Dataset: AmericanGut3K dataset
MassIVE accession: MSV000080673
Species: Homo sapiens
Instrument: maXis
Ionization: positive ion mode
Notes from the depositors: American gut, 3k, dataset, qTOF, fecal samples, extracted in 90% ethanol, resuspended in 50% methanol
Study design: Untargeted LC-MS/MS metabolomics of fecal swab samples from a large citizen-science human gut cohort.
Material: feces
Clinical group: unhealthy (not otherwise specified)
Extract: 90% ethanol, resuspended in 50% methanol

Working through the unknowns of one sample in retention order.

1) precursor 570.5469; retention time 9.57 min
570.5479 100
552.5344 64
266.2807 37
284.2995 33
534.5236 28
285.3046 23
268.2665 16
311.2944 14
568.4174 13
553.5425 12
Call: Probably Cer 35:0;O3, C35H71NO4, as [M+H]+.

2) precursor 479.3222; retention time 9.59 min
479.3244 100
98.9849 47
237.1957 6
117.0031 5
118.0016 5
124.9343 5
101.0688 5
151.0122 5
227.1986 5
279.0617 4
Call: Unknown.

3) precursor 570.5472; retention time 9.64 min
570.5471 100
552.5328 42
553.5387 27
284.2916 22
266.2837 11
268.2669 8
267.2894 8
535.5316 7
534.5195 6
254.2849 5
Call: Ion formula C35H72NO4+; adduct and structure open. This scan alone may not settle the call.

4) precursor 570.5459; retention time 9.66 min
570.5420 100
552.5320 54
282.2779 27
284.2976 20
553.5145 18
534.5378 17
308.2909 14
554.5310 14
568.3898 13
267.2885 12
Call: Best ion formula, uncertain: C35H72NO4+. This scan alone may not settle the call.

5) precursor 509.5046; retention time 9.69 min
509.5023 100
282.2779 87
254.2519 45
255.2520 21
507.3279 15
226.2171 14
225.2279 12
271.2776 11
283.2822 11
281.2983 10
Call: Best ion formula, uncertain: C32H65N2O2+. This scan alone may not settle the call.

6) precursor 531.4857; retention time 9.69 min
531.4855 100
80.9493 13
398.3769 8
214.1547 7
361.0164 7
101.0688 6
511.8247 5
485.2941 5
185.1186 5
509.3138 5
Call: Best ion formula, uncertain: C32H64N2NaO2+. This ion alone may not settle the call.

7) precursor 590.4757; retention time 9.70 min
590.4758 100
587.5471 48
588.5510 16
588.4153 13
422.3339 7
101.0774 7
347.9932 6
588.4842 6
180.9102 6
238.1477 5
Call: Best ion formula, uncertain: C34H65NNaO5+. This ion alone may not settle the call.

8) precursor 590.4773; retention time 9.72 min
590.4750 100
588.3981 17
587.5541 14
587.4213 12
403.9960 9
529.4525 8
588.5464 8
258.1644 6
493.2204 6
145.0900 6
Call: Best ion formula, uncertain: C36H64NO5+. This scan alone may not settle the call.

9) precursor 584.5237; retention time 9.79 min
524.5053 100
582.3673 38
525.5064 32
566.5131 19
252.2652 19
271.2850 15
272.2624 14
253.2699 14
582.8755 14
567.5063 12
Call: Best ion formula, uncertain: C35H70NO5+.

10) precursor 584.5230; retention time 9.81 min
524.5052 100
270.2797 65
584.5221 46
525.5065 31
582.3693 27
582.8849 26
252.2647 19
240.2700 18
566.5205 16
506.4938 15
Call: Best ion formula, uncertain: C35H70NO5+. Confidence 0.60.
Peak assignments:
584.5221 = C35H70NO5+ precursor
524.5052 = C33H66NO3+ (C2H4O2 lost)
506.4938 = C33H64NO2+ (C2H6O3 lost)
270.2797 = C17H36NO+
240.2700 = C16H34N+

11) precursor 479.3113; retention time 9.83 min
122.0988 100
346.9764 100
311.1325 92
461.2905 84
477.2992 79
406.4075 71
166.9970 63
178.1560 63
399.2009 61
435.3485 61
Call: Best ion formula, uncertain: C24H48O7P+. This scan alone may not settle the call.

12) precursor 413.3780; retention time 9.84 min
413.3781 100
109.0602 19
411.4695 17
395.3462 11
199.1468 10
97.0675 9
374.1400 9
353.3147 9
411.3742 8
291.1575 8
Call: Ion formula C29H49O+; adduct and structure open. This scan alone may not settle the call.

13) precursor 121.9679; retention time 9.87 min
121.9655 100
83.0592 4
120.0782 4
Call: Reads as inorganic or metal-containing ion. This scan alone may not settle the call. Confidence 0.54.

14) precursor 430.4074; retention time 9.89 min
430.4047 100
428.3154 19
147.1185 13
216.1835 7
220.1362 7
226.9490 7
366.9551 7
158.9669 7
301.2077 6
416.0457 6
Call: Best ion formula, uncertain: C29H52NO+. This scan alone may not settle the call.

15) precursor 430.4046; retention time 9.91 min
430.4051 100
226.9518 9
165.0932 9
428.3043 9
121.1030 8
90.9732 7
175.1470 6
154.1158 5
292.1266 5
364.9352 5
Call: Best ion formula, uncertain: C29H52NO+. This scan alone may not settle the call.
